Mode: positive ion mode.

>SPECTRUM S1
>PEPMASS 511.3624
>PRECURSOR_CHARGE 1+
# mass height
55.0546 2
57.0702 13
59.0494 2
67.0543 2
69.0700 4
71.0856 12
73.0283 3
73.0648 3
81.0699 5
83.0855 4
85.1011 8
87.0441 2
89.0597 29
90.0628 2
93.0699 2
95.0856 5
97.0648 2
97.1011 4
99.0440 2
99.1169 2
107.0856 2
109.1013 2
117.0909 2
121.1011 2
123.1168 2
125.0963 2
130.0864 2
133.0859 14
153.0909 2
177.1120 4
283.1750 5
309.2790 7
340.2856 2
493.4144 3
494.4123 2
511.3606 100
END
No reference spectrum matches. Tentative formulas, best first: C29H51O7+ (96% of fragment height). The first would be C29H50O7 as [M+H]+. Low-mass fragments fit 133.0859 C6H13O3+, 89.0597 C4H9O2+, 85.1011 C6H13+, 71.0856 C5H11+, 57.0702 C4H9+. Commonly read as 133.0859 (polyethylene glycol unit), 89.0597 (polyethylene glycol unit), though other structures fit. RT 8.3 min.

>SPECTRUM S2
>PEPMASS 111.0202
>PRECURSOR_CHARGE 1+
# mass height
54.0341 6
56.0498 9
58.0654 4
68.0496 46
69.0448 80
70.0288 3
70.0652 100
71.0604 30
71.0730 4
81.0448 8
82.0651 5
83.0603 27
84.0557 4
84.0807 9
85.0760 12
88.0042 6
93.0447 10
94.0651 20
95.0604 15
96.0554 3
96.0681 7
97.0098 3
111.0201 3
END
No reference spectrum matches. Formula: undetermined. RT 11.0 min.

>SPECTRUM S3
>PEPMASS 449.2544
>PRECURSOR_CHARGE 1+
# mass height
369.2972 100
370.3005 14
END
Likely 2-[2-(2-tetradecoxyethoxy)ethoxy]ethyl hydrogen sulfate, CCCCCCCCCCCCCCOCCOCCOCCOS(=O)(=O)O or a close isomer (C20H42O7S, [M+Na]+). Class: Organic sulfuric acids and derivatives. RT 7.7 min.
Candidates for C20H42O7S [M+Na]+, with the chance of each: 2-[2-(2-tetradecoxyethoxy)ethoxy]ethyl hydrogen sulfate, CCCCCCCCCCCCCCOCCOCCOCCOS(=O)(=O)O 79%; none of these 21%

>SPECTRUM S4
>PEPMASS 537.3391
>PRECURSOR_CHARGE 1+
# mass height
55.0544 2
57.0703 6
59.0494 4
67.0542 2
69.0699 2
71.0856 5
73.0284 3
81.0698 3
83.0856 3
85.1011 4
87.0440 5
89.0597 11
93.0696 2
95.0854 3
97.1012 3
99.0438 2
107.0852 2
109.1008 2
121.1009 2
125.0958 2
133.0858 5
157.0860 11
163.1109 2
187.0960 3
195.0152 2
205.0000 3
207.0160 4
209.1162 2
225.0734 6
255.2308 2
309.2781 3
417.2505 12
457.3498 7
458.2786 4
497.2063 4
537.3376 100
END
C28H50NaO8+; most likely C28H50O8 as [M+Na]+. No structure assigned. This ion alone may not settle the call. RT 8.1 min.

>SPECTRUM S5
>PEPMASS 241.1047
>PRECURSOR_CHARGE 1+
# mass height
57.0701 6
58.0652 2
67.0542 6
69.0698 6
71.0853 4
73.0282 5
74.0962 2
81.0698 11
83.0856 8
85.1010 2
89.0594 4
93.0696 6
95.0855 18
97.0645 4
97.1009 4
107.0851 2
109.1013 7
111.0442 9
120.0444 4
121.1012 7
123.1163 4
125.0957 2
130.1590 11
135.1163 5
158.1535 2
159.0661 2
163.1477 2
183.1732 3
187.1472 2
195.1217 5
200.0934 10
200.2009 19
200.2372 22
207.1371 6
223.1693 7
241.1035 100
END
Ion formula probably C10H18NaO5+. RT 9.8 min.

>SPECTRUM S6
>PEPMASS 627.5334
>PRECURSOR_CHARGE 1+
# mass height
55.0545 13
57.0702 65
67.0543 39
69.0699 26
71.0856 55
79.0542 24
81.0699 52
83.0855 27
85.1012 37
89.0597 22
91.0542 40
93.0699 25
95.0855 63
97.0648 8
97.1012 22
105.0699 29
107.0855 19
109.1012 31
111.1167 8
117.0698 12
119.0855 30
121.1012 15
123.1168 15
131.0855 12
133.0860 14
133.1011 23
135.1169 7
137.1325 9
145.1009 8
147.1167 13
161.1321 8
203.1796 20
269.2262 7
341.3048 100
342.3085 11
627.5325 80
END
Fragments: 341.3048 C21H41O3+, 57.0702 C4H9+. Ion formula probably C41H71O4+. RT 7.7 min.

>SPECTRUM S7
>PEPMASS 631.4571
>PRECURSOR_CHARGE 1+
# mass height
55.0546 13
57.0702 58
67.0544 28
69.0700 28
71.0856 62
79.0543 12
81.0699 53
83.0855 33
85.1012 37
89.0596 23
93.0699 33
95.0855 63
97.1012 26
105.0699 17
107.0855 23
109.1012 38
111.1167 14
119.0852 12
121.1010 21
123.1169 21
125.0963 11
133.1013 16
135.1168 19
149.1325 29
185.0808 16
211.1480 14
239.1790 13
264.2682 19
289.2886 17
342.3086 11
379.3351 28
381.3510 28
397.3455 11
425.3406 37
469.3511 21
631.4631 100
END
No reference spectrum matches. Tentative formulas, best first: C38H63O7+ (100% of fragment height). The first would be C38H62O7 as [M+H]+. Assuming C38H63O7+: peaks explained: 109.1012 C8H13+, 95.0855 C7H11+, 85.1012 C6H13+, 81.0699 C6H9+, 71.0856 C5H11+, 57.0702 C4H9+. RT 8.7 min.

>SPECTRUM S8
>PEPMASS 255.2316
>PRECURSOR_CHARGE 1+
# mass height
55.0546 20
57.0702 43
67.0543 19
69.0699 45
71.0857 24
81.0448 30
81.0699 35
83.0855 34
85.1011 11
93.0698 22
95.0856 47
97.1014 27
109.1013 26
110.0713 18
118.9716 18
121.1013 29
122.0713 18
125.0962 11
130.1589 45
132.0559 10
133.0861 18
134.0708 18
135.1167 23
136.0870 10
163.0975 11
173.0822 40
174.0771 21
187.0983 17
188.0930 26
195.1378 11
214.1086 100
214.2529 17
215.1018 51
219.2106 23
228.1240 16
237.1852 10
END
Peaks explained: 95.0856 C7H11+, 81.0699 C6H9+, 69.0699 C5H9+, 57.0702 C4H9+. C16H31O2+; most likely C16H30O2 as [M+H]+. No structure assigned. RT 11.6 min.

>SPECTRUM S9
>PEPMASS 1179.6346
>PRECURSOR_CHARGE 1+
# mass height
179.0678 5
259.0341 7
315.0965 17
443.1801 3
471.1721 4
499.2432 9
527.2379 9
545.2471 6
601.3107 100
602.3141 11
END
Ion formula C56H102NaO20P2+; adduct and structure open. This ion alone may not settle the call. Much of the strong signal is not assigned to this ion. RT 8.3 min.

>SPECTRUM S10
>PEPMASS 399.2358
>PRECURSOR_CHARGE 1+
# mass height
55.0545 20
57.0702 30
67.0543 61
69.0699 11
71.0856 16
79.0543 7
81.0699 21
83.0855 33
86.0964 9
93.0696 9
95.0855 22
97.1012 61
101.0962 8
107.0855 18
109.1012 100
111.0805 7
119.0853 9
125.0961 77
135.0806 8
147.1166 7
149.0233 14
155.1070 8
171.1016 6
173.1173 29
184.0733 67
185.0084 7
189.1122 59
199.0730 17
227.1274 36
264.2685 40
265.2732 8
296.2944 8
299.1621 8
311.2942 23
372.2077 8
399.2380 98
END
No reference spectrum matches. Formula: undetermined. Low-mass fragments fit 125.0961 C8H13O+, 109.1012 C8H13+, 97.1012 C7H13+, 83.0855 C6H11+, 67.0543 C5H7+. RT 8.1 min.

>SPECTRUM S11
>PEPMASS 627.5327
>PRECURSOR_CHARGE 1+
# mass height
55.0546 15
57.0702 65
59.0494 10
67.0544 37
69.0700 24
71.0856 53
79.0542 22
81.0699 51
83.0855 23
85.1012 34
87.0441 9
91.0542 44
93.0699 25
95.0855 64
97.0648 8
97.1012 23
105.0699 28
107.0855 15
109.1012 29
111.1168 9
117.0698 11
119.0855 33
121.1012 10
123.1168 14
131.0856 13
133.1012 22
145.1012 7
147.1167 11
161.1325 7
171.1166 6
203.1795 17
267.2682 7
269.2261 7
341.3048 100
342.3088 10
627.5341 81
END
Main product ions: 341.3048 C21H41O3+, 95.0855 C7H11+, 71.0856 C5H11+, 57.0702 C4H9+. Ion formula probably C41H71O4+. RT 8.6 min.

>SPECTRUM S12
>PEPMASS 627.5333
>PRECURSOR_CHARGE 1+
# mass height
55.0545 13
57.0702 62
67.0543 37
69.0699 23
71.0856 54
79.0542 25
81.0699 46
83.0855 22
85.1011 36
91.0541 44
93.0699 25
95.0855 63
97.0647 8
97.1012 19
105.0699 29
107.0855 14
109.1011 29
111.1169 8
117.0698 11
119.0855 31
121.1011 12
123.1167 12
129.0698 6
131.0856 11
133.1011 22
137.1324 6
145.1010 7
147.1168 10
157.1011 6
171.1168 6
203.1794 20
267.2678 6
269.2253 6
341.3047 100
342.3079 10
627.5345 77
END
Fragment formulas: 341.3047 C21H41O3+, 95.0855 C7H11+. Ion formula probably C41H71O4+. RT 9.2 min.

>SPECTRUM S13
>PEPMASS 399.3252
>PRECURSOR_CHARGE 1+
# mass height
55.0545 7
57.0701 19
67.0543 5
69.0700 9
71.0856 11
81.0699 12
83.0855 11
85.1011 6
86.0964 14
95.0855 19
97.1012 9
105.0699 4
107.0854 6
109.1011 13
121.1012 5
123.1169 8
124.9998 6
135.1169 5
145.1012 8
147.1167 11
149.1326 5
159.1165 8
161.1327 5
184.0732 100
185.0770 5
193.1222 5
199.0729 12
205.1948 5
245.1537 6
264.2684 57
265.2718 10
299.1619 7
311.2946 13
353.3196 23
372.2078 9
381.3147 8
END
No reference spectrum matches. Formula: undetermined. Neutral losses: CH2O2 to 353.3196. Low-mass fragments fit 109.1011 C8H13+, 95.0855 C7H11+, 86.0964 C5H12N+, 81.0699 C6H9+, 57.0701 C4H9+. RT 8.8 min.

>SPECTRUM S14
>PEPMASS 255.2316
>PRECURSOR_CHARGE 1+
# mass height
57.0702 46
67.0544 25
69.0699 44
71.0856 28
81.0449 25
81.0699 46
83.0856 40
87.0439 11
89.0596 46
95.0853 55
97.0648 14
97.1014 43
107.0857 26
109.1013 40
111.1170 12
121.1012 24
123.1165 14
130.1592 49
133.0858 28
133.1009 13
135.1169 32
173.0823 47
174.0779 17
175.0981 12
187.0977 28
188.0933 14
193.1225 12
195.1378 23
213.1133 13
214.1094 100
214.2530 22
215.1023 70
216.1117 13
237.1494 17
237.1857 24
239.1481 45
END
Fragments: 95.0853 C7H11+, 57.0702 C4H9+. C16H31O2+; most likely C16H30O2 as [M+H]+. No structure assigned. RT 10.7 min.

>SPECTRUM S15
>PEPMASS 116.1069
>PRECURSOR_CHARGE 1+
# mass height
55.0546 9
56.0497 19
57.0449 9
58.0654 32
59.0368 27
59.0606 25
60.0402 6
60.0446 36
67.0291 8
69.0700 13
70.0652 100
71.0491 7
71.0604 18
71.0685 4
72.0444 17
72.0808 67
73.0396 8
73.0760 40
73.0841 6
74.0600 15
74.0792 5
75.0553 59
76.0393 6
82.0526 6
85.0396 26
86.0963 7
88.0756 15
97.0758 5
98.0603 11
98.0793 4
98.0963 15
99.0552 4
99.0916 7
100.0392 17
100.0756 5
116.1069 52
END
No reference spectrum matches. Formula: undetermined. Neutral losses: C2H4 to 88.0756, C3H6 to 74.0600, C2H6O to 70.0652, C4H8 to 60.0446. Low-mass fragments fit 73.0760 C3H9N2+, 72.0808 C4H10N+, 70.0652 C4H8N+, 60.0446 C2H6NO+, 58.0654 C3H8N+. Commonly read as 70.0652 (proline immonium), though other structures fit. RT 11.5 min.

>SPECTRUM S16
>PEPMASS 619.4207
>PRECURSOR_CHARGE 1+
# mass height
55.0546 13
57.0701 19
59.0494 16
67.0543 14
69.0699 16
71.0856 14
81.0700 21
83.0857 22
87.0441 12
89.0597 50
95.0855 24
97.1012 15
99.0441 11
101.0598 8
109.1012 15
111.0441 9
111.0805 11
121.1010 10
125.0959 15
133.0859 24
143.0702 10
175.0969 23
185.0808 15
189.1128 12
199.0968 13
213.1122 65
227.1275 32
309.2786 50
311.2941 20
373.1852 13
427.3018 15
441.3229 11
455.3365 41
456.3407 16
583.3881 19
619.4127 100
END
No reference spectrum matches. Tentative formulas, best first: C36H59O8+ (92% of fragment height). The first would be C36H58O8 as [M+H]+. Assuming C36H59O8+: fragments: 455.3365 C26H47O6+, 309.2786 C20H37O2+, 227.1275 C12H19O4+, 213.1122 C11H17O4+, 175.0969 C8H15O4+, 95.0855 C7H11+. RT 8.1 min.

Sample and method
Source given for the study: built environment
Mass spectrometer: Q Exactive
Extract: 50% ethanol
Method: C18 positive ESI Q Exactive Plus
Material: metal surface swab
Setting: research building
Surface location: building_door_handle
Title: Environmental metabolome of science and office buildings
